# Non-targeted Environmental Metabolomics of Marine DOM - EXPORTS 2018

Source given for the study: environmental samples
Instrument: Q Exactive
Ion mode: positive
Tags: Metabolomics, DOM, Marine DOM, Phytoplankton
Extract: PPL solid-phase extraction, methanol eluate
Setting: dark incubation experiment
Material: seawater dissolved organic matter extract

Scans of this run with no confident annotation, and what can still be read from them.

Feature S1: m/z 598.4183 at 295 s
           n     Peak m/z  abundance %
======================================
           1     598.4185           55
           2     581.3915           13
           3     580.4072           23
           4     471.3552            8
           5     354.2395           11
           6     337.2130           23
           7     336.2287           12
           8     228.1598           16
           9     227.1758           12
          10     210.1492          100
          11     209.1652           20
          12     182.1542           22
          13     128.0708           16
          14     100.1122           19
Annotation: C30H56N5O7+; most likely C30H55N5O7 as [M+H]+. No structure assigned.
Fragment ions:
  m/z 100.1122 C6H14N+
  m/z 128.0708 C6H10NO2+
  m/z 182.1542 C11H20NO+
  m/z 209.1652 C12H21N2O+
  m/z 210.1492 C12H20NO2+
  m/z 227.1758 C12H23N2O2+
  m/z 228.1598 C12H22NO3+
  m/z 336.2287 C18H30N3O3+
  m/z 337.2130 C18H29N2O4+
  m/z 354.2395 C18H32N3O4+
  m/z 471.3552 C24H47N4O5+ (loss of C6H9NO2)
  m/z 580.4072 C30H54N5O6+ (loss of H2O)
  m/z 581.3915 C30H53N4O7+ (loss of NH3)
  m/z 598.4185 precursor

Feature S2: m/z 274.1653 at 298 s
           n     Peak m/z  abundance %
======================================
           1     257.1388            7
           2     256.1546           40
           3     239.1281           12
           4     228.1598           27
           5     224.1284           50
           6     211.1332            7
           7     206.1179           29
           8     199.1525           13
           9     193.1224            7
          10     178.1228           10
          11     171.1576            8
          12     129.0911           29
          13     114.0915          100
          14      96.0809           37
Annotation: Tentatively 6-[(6-methoxy-6-oxohexyl)amino]-6-oxohexanoic acid, COC(=O)CCCCCNC(=O)CCCCC(=O)O (C13H23NO5, [M+H]+). Class: Fatty Acyls.
Fragment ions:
  m/z 96.0809 C6H10N+ (loss of C7H14O5)
  m/z 114.0915 C6H12NO+ (loss of C7H12O4)
  m/z 129.0911 C7H13O2+ (loss of C6H11NO3)
  m/z 178.1228 C11H16NO+ (loss of C2H8O4)
  m/z 193.1224 C12H17O2+ (loss of CH7NO3)
  m/z 206.1179 C12H16NO2+ (loss of CH8O3)
  m/z 211.1332 C12H19O3+ (loss of CH5NO2)
  m/z 224.1284 C12H18NO3+ (loss of CH6O2)
  m/z 228.1598 C12H22NO3+ (loss of CH2O2)
  m/z 239.1281 C13H19O4+ (loss of H2O + NH3)
  m/z 256.1546 C13H22NO4+ (loss of H2O)
  m/z 257.1388 C13H21O5+ (loss of NH3)
Possible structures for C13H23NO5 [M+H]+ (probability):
  6-[(6-methoxy-6-oxohexyl)amino]-6-oxohexanoic acid, COC(=O)CCCCCNC(=O)CCCCC(=O)O: 65%
  something else: 35%

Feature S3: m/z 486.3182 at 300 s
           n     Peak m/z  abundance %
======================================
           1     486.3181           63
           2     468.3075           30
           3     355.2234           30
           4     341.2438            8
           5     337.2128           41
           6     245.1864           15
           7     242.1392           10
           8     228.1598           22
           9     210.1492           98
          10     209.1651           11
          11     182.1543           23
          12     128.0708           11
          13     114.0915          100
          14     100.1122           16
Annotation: Tentatively O=C(O)CCCCCNC(=O)CCCCCNC(=O)CCCCCNC(=O)CCCCC(=O)O or a related isomer (C24H43N3O7, [M+H]+). Class: Carboxylic acids and derivatives.
Fragment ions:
  m/z 100.1122 C6H14N+
  m/z 114.0915 C6H12NO+
  m/z 128.0708 C6H10NO2+
  m/z 182.1543 C11H20NO+
  m/z 209.1651 C12H21N2O+
  m/z 210.1492 C12H20NO2+
  m/z 228.1598 C12H22NO3+
  m/z 242.1392 C12H20NO4+
  m/z 245.1864 C12H25N2O3+
  m/z 337.2128 C18H29N2O4+ (loss of C6H15NO3)
  m/z 341.2438 C18H33N2O4+ (loss of C6H11NO3)
  m/z 355.2234 C18H31N2O5+ (loss of C6H13NO2)
  m/z 468.3075 C24H42N3O6+ (loss of H2O)
  m/z 486.3181 precursor
Possible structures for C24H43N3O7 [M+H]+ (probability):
  O=C(O)CCCCCNC(=O)CCCCCNC(=O)CCCCCNC(=O)CCCCC(=O)O: 18%
  something else: 82%

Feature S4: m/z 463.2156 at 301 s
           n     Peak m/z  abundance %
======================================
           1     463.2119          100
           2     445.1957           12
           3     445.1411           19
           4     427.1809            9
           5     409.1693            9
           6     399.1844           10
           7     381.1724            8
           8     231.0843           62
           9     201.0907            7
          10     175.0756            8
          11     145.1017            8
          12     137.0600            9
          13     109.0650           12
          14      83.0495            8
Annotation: By mass alone: 145.1017 C11H13+, 137.0600 C8H9O2+, 109.0650 C7H9O+, 83.0495 C5H7O+.

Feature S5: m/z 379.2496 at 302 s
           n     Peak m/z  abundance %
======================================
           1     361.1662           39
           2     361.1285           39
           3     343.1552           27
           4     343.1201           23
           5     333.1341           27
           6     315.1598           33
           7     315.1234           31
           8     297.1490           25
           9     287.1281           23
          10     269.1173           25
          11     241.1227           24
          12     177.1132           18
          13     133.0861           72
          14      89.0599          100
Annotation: Tentative composition C22H35O5+.

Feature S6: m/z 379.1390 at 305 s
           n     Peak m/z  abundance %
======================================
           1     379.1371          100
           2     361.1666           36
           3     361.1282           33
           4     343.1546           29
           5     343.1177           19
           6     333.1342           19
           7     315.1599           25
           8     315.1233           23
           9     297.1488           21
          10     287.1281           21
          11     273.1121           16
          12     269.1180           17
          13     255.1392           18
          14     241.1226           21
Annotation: The ion is C19H23O8+.
Fragment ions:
  m/z 241.1226 C16H17O2+ (loss of C3H6O6)
  m/z 255.1392 C17H19O2+ (loss of C2H4O6)
  m/z 269.1180 C17H17O3+ (loss of C2H6O5)
  m/z 273.1121 C16H17O4+ (loss of C3H6O4)
  m/z 287.1281 C17H19O4+ (loss of C2H4O4)
  m/z 315.1233 C18H19O5+ (loss of CH2O2 + H2O)
  m/z 333.1342 C18H21O6+ (loss of CH2O2)
  m/z 343.1177 C19H19O6+ (loss of 2 H2O)
  m/z 361.1282 C19H21O7+ (loss of H2O)
  m/z 379.1371 precursor

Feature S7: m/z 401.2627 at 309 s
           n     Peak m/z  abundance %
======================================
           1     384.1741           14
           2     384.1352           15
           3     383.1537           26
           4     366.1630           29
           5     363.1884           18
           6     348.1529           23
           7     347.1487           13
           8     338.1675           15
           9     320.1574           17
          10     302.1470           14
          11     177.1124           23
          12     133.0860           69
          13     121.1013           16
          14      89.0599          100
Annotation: By mass alone: 133.0860 C6H13O3+, 121.1013 C9H13+, 89.0599 C4H9O2+. Commonly read as 133.0860 (polyethylene glycol unit), 89.0599 (polyethylene glycol unit), though other structures fit.

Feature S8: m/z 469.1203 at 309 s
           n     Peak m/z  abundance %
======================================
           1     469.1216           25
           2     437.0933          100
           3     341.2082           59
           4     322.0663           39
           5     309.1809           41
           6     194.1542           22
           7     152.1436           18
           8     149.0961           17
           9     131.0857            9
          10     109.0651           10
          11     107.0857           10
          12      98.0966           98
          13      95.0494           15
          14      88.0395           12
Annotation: Mass differences fit CH4O to 437.0933. By mass alone: 152.1436 C10H18N+, 149.0961 C10H13O+, 131.0857 C10H11+, 109.0651 C7H9O+, 107.0857 C8H11+, 98.0966 C6H12N+, 95.0494 C6H7O+, 88.0395 C3H6NO2+.

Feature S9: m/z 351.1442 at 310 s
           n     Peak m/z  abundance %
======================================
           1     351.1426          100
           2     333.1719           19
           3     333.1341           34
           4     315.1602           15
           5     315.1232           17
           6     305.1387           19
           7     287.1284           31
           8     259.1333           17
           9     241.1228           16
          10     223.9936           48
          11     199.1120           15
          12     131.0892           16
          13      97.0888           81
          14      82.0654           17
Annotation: C18H23O7+; most likely C18H22O7 as [M+H]+. No structure assigned.
Fragment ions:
  m/z 199.1120 C14H15O+ (loss of C4H8O6)
  m/z 241.1228 C16H17O2+ (loss of C2H6O5)
  m/z 259.1333 C16H19O3+ (loss of C2H4O4)
  m/z 287.1284 C17H19O4+ (loss of CH2O2 + H2O)
  m/z 305.1387 C17H21O5+ (loss of CH2O2)
  m/z 315.1232 C18H19O5+ (loss of 2 H2O)
  m/z 333.1341 C18H21O6+ (loss of H2O)
  m/z 351.1426 precursor

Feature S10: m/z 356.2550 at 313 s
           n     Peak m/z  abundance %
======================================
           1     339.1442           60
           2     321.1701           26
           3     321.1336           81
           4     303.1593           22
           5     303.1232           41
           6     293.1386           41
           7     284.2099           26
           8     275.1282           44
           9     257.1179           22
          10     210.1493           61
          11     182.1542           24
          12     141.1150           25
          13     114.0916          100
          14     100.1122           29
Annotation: The ion is C18H34N3O4+. Another ion of the same compound would help confirm this.

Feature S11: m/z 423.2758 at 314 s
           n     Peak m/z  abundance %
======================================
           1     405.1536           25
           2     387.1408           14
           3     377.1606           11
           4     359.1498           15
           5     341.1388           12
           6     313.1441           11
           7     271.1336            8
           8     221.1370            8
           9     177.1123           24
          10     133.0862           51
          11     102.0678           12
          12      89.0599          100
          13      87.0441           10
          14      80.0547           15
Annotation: By mass alone: 133.0862 C6H13O3+, 89.0599 C4H9O2+, 87.0441 C4H7O2+. Commonly read as 133.0862 (polyethylene glycol unit), 89.0599 (polyethylene glycol unit), though other structures fit.

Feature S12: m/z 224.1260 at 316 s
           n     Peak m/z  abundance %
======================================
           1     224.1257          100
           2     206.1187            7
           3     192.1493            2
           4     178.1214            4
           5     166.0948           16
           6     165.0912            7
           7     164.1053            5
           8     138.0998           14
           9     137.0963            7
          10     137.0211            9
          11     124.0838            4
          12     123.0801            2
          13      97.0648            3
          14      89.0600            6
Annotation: Tentative composition C10H19NNaO3+. Another ion of the same compound would help confirm this.

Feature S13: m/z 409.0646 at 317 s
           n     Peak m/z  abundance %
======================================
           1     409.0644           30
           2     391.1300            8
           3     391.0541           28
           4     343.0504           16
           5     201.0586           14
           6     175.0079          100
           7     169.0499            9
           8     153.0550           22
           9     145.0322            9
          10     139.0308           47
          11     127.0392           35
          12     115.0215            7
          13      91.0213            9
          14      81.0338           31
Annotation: Mass differences fit H2O to 391.0541. By mass alone: 169.0499 C8H9O4+, 153.0550 C8H9O3+, 127.0392 C6H7O3+, 81.0338 C5H5O+.

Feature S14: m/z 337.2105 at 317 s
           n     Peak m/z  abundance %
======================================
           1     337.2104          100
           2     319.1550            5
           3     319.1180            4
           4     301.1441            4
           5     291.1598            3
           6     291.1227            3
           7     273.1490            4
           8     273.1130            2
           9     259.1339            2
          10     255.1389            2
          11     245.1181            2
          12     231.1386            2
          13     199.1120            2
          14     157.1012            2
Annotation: The ion is C16H30N2NaO4+. Another ion of the same compound would help confirm this.

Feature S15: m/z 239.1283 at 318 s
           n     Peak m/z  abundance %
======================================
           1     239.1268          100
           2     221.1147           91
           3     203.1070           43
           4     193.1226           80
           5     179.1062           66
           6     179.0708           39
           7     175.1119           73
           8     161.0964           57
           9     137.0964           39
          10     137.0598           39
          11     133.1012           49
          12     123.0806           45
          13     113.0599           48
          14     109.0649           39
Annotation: C13H19O4+; most likely C13H18O4 as [M+H]+. No structure assigned.
Fragment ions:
  m/z 109.0649 C7H9O+ (loss of C6H10O3)
  m/z 113.0599 C6H9O2+ (loss of C7H10O2)
  m/z 133.1012 C10H13+ (loss of C3H6O4)
  m/z 137.0598 C8H9O2+ (loss of C5H10O2)
  m/z 137.0964 C9H13O+ (loss of C4H6O3)
  m/z 161.0964 C11H13O+ (loss of C2H6O3)
  m/z 175.1119 C12H15O+ (loss of CH2O2 + H2O)
  m/z 179.0708 C10H11O3+ (loss of C3H8O)
  m/z 179.1062 C11H15O2+ (loss of C2H4O2)
  m/z 193.1226 C12H17O2+ (loss of CH2O2)
  m/z 203.1070 C13H15O2+ (loss of 2 H2O)
  m/z 239.1268 precursor
